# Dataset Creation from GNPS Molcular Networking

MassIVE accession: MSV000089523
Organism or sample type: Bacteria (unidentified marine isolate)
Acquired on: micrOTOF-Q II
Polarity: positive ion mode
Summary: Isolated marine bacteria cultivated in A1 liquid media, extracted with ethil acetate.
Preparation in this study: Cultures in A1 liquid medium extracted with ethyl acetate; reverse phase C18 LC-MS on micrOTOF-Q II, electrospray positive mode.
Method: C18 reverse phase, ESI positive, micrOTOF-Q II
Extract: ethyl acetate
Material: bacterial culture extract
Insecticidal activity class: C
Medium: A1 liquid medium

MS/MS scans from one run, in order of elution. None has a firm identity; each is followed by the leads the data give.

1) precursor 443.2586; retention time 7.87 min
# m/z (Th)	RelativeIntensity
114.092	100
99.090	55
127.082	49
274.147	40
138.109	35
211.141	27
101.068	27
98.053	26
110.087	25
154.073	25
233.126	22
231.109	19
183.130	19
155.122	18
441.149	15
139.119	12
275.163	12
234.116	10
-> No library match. Formula: undetermined. Fragments with one fitting formula: 99.090 C5H11N2+.

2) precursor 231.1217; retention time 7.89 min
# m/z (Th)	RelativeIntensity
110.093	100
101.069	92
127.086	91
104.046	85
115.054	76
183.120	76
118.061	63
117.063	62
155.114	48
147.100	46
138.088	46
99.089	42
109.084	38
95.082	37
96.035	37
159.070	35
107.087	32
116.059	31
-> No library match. Formula: undetermined. Fragments with one fitting formula: 101.069 C4H9N2O+.

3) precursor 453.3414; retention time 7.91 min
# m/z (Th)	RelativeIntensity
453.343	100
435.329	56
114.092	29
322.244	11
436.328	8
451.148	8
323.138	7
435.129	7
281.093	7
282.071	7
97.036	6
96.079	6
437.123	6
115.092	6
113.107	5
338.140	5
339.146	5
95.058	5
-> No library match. Candidate ion formulas, none certain: C24H45N4O4+ 0.15. Mass differences fit H2O to 435.329. Fragments with one fitting formula: 113.107 C6H13N2+.
